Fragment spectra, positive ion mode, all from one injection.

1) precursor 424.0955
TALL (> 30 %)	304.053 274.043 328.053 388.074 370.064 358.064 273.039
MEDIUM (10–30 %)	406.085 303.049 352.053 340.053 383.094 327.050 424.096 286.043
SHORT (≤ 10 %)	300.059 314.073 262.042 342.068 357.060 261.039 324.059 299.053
Composition C19H19O11+; not identified further. The selected precursor is its M+1 isotope peak. tR 3.1 min.

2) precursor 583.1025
TALL (> 30 %)	583.106 [precursor]
MEDIUM (10–30 %)	413.083 [C19H18NaO9+] 431.095 [C19H20NaO10+] 565.092 395.075
SHORT (≤ 10 %)	293.042 [C15H10NaO5+] 121.029 [C7H5O2+] 463.063 [C22H16NaO10+] 441.083 [C22H17O10+] 417.081 333.033 143.032 [C4H8NaO4+] 271.060 [C15H11O5+] 433.075 [C18H18NaO11+] 347.040 [C16H11O9+] 445.079 195.029 [C9H7O5+] 487.088 [C23H19O12+ (loss of C3H5NaO2)] 377.062 [C19H14NaO7+] 499.090 489.069 399.071 [C20H15O9+] 320.362 328.303 435.066 104.985 207.894 64.995
[M+Na]+ of C26H24O14; probably O=C(OC1C(c2c(O)cc(O)c(C(=O)c3ccc(O)cc3)c2O)OC(CO)C(O)C1O)c1cc(O)c(O)c(O)c1 or a near isomer. Estimated probability 0.87. tR 3.3 min.
Candidates for C26H24O14 [M+Na]+, with the chance of each: O=C(OC1C(c2c(O)cc(O)c(C(=O)c3ccc(O)cc3)c2O)OC(CO)C(O)C1O)c1cc(O)c(O)c(O)c1: 43% | none of these: 57%

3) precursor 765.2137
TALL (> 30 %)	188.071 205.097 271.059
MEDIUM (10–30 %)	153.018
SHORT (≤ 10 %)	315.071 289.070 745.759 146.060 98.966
Tentative composition C33H40NaO19+. The selected precursor is its M+2 isotope peak. tR 3.4 min.

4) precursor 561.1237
TALL (> 30 %)	153.018 [C7H5O4+] 272.063 271.060 [C15H11O5+] 154.022 195.029 [C9H7O5+]
MEDIUM (10–30 %)	290.074 196.032 289.070 [C15H13O6+]
SHORT (≤ 10 %)	315.070 [C13H15O9+] 121.029 [C7H5O2+] 316.074 314.074 177.018 [C9H5O4+] 247.061 [C13H11O5+] 330.033 248.064 122.032 313.072 326.073 178.022 219.028 325.071 356.085 374.095 262.043 392.107 260.062 259.060
Tentatively O=C(OC1C(c2c(O)cc(O)c(C(=O)c3ccc(O)cc3)c2O)OC(CO)C(O)C1O)c1cc(O)c(O)c(O)c1 or a related isomer (C26H24O14, [M+H]+). Likely class: Organooxygen compounds. Estimated probability 0.63. tR 3.5 min.
Candidates for C26H24O14 [M+H]+, with the chance of each: O=C(OC1C(c2c(O)cc(O)c(C(=O)c3ccc(O)cc3)c2O)OC(CO)C(O)C1O)c1cc(O)c(O)c(O)c1: 10% | none of these: 90%

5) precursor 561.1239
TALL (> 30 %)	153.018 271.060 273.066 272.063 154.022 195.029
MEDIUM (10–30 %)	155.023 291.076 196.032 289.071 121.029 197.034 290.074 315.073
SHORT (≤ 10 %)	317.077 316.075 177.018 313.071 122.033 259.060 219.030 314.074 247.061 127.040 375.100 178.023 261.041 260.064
Tentatively O=C(OC1C(c2c(O)cc(O)c(C(=O)c3ccc(O)cc3)c2O)OC(CO)C(O)C1O)c1cc(O)c(O)c(O)c1 or a related isomer (C26H24O14, [M+H]+). tR 3.9 min.

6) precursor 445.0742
TALL (> 30 %)	445.074 [precursor] 427.063 [C19H16NaO10+ (loss of H2O)]
SHORT (≤ 10 %)	355.041 [C16H12NaO8+ (loss of C3H6O3)] 409.052 325.032 [C15H10NaO7+] 383.160 143.031 [C4H8NaO4+] 295.022 [C14H8NaO6+] 343.129 301.120 176.155
[M+Na]+ of C19H18O11; probably Mangiferin, O=c1c2cc(O)c(O)cc2oc2cc(O)c(C3OC(CO)C(O)C(O)C3O)c(O)c12 or a near isomer. A better scan would help confirm this. Estimated probability 0.71. tR 3.8 min.
Candidates for C19H18O11 [M+Na]+, with the chance of each: Mangiferin, O=c1c2cc(O)c(O)cc2oc2cc(O)c(C3OC(CO)C(O)C(O)C3O)c(O)c12: 27% | Isomangiferin, O=c1c2cc(O)c(O)cc2oc2c(C3OC(CO)C(O)C(O)C3O)c(O)cc(O)c12: 5% | O=c1c2c(O)cc(O)cc2oc2cc(O)c(C3OC(CO)C(O)C(O)C3O)c(O)c12: 3% | none of these: 65%

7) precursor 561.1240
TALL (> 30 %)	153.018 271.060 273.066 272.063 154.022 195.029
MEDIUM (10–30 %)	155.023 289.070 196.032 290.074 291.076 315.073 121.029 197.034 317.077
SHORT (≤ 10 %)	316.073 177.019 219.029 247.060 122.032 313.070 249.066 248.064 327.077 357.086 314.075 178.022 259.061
Tentatively O=C(OC1C(c2c(O)cc(O)c(C(=O)c3ccc(O)cc3)c2O)OC(CO)C(O)C1O)c1cc(O)c(O)c(O)c1 or a related isomer (C26H24O14, [M+H]+). tR 4.0 min.

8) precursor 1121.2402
TALL (> 30 %)	271.060 [C15H11O5+] 153.018 [C7H5O4+]
MEDIUM (10–30 %)	315.071 [C13H15O9+] 289.071 [C15H13O6+] 195.029 [C9H7O5+]
SHORT (≤ 10 %)	313.070 [C17H13O6+] 247.059 [C13H11O5+] 121.029 [C7H5O2+] 441.083 [C22H17O10+] 391.102 [C19H19O9+] 373.093 [C19H17O8+] 355.081 [C19H15O7+] 325.072 177.018 261.040 329.030 219.029 259.060 423.072
[2M+H]+ of C26H24O14; probably O=C(OC1C(c2c(O)cc(O)c(C(=O)c3ccc(O)cc3)c2O)OC(CO)C(O)C1O)c1cc(O)c(O)c(O)c1 or a near isomer. Likely class: Organooxygen compounds. This ion alone may not settle the call. Estimated probability 0.88. tR 3.9 min.

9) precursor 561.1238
TALL (> 30 %)	153.018 [C7H5O4+] 272.063 271.060 [C15H11O5+] 154.022 195.029 [C9H7O5+]
MEDIUM (10–30 %)	290.074 196.032 289.071 [C15H13O6+] 121.029 [C7H5O2+]
SHORT (≤ 10 %)	316.074 314.074 315.071 [C13H15O9+] 177.018 [C9H5O4+] 247.059 [C13H11O5+] 326.073 248.063 219.029 356.084 122.032 261.039 313.070 178.022 259.060 220.033 260.063 127.039 392.105 262.043
Tentatively O=C(OC1C(c2c(O)cc(O)c(C(=O)c3ccc(O)cc3)c2O)OC(CO)C(O)C1O)c1cc(O)c(O)c(O)c1 or a related isomer (C26H24O14, [M+H]+). Likely class: Organooxygen compounds. Estimated probability 0.63. tR 3.7 min.
Candidates for C26H24O14 [M+H]+, with the chance of each: O=C(OC1C(c2c(O)cc(O)c(C(=O)c3ccc(O)cc3)c2O)OC(CO)C(O)C1O)c1cc(O)c(O)c(O)c1: 10% | none of these: 90%

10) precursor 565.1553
TALL (> 30 %)	271.060 [C15H11O5+]
MEDIUM (10–30 %)	121.029 [C7H5O2+] 195.029 [C9H7O5+] 157.049 [C7H9O4+] 83.050 [C5H7O+] 139.039 [C7H7O3+]
SHORT (≤ 10 %)	319.104 111.044 [C6H7O2+] 177.018 [C9H5O4+] 247.060 [C13H11O5+] 289.070 [C15H13O6+] 313.071 [C17H13O6+] 127.039 69.034 259.059 297.037 153.019 223.060 325.071 261.039
[M+H]+ of C26H28O14; probably Apiin, O=c1cc(-c2ccc(O)cc2)oc2cc(OC3OC(CO)C(O)C(O)C3OC3OCC(O)(CO)C3O)cc(O)c12 or a near isomer. Estimated probability 0.73. tR 3.7 min.
Candidates for C26H28O14 [M+H]+, with the chance of each: Apiin, O=c1cc(-c2ccc(O)cc2)oc2cc(OC3OC(CO)C(O)C(O)C3OC3OCC(O)(CO)C3O)cc(O)c12: 28% | none of these: 72%

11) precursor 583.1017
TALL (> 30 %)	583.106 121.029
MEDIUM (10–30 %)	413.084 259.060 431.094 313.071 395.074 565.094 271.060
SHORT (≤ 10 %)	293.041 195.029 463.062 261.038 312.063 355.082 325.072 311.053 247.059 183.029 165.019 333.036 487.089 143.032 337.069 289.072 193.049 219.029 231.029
No confident match or formula. tR 4.0 min.

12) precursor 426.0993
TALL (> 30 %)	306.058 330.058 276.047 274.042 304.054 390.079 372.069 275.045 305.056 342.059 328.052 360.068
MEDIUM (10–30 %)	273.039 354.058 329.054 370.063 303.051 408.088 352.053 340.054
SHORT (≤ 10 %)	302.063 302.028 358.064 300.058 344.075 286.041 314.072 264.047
Precursor loses H2O to 408.088, 2 H2O to 390.079. tR 3.9 min.

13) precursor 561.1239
TALL (> 30 %)	153.018 [C7H5O4+] 272.063 271.060 [C15H11O5+] 154.022 195.029 [C9H7O5+]
MEDIUM (10–30 %)	290.074 196.032 289.070 [C15H13O6+] 121.029 [C7H5O2+]
SHORT (≤ 10 %)	316.074 315.071 [C13H15O9+] 314.073 177.018 [C9H5O4+] 247.060 [C13H11O5+] 313.070 [C17H13O6+] 219.029 [C11H7O5+] 248.064 326.074 122.032 330.033 178.022 374.095 261.039 260.064 127.039 262.043 392.106 220.033
Tentatively O=C(OC1C(c2c(O)cc(O)c(C(=O)c3ccc(O)cc3)c2O)OC(CO)C(O)C1O)c1cc(O)c(O)c(O)c1 or a related isomer (C26H24O14, [M+H]+). Likely class: Organooxygen compounds. Estimated probability 0.63. tR 3.7 min.
Candidates for C26H24O14 [M+H]+, with the chance of each: O=C(OC1C(c2c(O)cc(O)c(C(=O)c3ccc(O)cc3)c2O)OC(CO)C(O)C1O)c1cc(O)c(O)c(O)c1: 10% | none of these: 90%

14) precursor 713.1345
TALL (> 30 %)	153.018 [C7H5O4+] 271.060 [C15H11O5+]
MEDIUM (10–30 %)	325.071 [C18H13O6+] 355.081 [C19H15O7+] 247.060 [C13H11O5+] 313.071 [C17H13O6+] 259.060 [C14H11O5+]
SHORT (≤ 10 %)	121.029 [C7H5O2+] 373.091 [C19H17O8+] 261.039 [C13H9O6+] 289.071 [C15H13O6+] 195.029 [C9H7O5+] 337.071 [C19H13O6+] 315.070 [C13H15O9+] 283.061 [C16H11O5+] 231.029 [C12H7O5+] 219.029 [C11H7O5+] 305.030 467.081 249.039 237.040 391.102 279.049 297.060 181.014 287.057
Tentatively O=C(OC1C(c2c(O)cc(O)c(C(=O)c3ccc(O)cc3)c2O)OC(CO)C(O)C1OC(=O)c1cc(O)c(O)c(O)c1)c1cc(O)c(O)c(O)c1 or a related isomer (C33H28O18, [M+H]+). Estimated probability 0.52. tR 4.0 min.

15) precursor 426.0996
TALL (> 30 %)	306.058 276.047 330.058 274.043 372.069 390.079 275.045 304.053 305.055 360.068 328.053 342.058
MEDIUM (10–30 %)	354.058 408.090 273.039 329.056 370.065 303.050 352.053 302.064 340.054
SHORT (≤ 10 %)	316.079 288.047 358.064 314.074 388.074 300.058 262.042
Precursor loses 2 H2O to 390.079, 3 H2O to 372.069. tR 3.8 min.

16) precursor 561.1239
TALL (> 30 %)	153.018 [C7H5O4+] 271.060 [C15H11O5+] 273.065 272.063 154.022
MEDIUM (10–30 %)	195.029 [C9H7O5+] 155.023 196.032 291.077 121.028 [C7H5O2+] 289.071 [C15H13O6+] 315.072 [C13H15O9+] 290.074
SHORT (≤ 10 %)	197.034 317.076 177.018 [C9H5O4+] 316.075 122.032 314.074 313.070 259.060 375.097 260.063 249.067 248.064 219.029 327.076 261.039
Tentatively O=C(OC1C(c2c(O)cc(O)c(C(=O)c3ccc(O)cc3)c2O)OC(CO)C(O)C1O)c1cc(O)c(O)c(O)c1 or a related isomer (C26H24O14, [M+H]+). Estimated probability 0.63. tR 4.0 min.
Candidates for C26H24O14 [M+H]+, with the chance of each: O=C(OC1C(c2c(O)cc(O)c(C(=O)c3ccc(O)cc3)c2O)OC(CO)C(O)C1O)c1cc(O)c(O)c(O)c1: 10% | none of these: 90%

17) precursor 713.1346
TALL (> 30 %)	153.018 [C7H5O4+] 271.060 [C15H11O5+]
MEDIUM (10–30 %)	325.071 [C18H13O6+] 355.081 [C19H15O7+] 261.039 [C13H9O6+] 313.071 [C17H13O6+]
SHORT (≤ 10 %)	247.060 [C13H11O5+] 259.060 [C14H11O5+] 195.029 [C9H7O5+] 121.029 [C7H5O2+] 289.072 [C15H13O6+] 373.090 337.070 [C19H13O6+] 231.029 [C12H7O5+] 315.071 [C13H15O9+] 219.029 [C11H7O5+] 279.049 283.060 297.061 391.103 243.028 467.081 305.029 343.083 325.106 249.040
Tentatively O=C(OC1C(c2c(O)cc(O)c(C(=O)c3ccc(O)cc3)c2O)OC(CO)C(O)C1OC(=O)c1cc(O)c(O)c(O)c1)c1cc(O)c(O)c(O)c1 or a related isomer (C33H28O18, [M+H]+). Likely class: Organooxygen compounds. Estimated probability 0.52. tR 4.0 min.

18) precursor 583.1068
TALL (> 30 %)	583.106 [precursor]
MEDIUM (10–30 %)	413.084 [C19H18NaO9+] 431.095 [C19H20NaO10+] 293.042 [C15H10NaO5+] 565.094 [C26H22NaO13+ (loss of H2O)] 463.064 395.074 [C19H16NaO8+]
SHORT (≤ 10 %)	121.028 [C7H5O2+] 441.081 [C22H17O10+] 417.083 [C20H17O10+] 433.078 [C20H17O11+] 143.032 [C4H8NaO4+] 333.033 499.088 [C24H19O12+ (loss of C2H5NaO2)] 347.040 [C16H11O9+] 399.071 [C20H15O9+] 487.088 [C23H19O12+ (loss of C3H5NaO2)] 529.096 195.029 [C9H7O5+] 313.070 [C17H13O6+] 323.039 [C14H11O9+] 435.065 337.060 511.085 [C23H20NaO12+ (loss of C3H4O2)] 259.063 341.066 [C18H13O7+] 289.035 [C14H9O7+] 423.067
[M+Na]+ of C26H24O14; probably O=C(OC1C(c2c(O)cc(O)c(C(=O)c3ccc(O)cc3)c2O)OC(CO)C(O)C1O)c1cc(O)c(O)c(O)c1 or a near isomer. Likely class: Organooxygen compounds. Estimated probability 0.86. tR 3.3 min.
Candidates for C26H24O14 [M+Na]+, with the chance of each: O=C(OC1C(c2c(O)cc(O)c(C(=O)c3ccc(O)cc3)c2O)OC(CO)C(O)C1O)c1cc(O)c(O)c(O)c1: 43% | none of these: 57%

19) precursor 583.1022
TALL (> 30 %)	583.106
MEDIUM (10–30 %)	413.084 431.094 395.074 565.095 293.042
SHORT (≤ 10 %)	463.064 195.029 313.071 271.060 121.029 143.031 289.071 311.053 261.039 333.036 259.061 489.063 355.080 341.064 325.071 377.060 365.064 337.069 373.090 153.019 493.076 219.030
Ranked ion formulas (unconfirmed): C21H24N2NaO16+ (93% of fragment height). tR 3.9 min.

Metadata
Sample origin: Mangifera indica
Instrument: Orbitrap Fusion
This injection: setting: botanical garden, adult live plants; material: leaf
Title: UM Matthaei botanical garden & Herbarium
Tags: Plant peptides
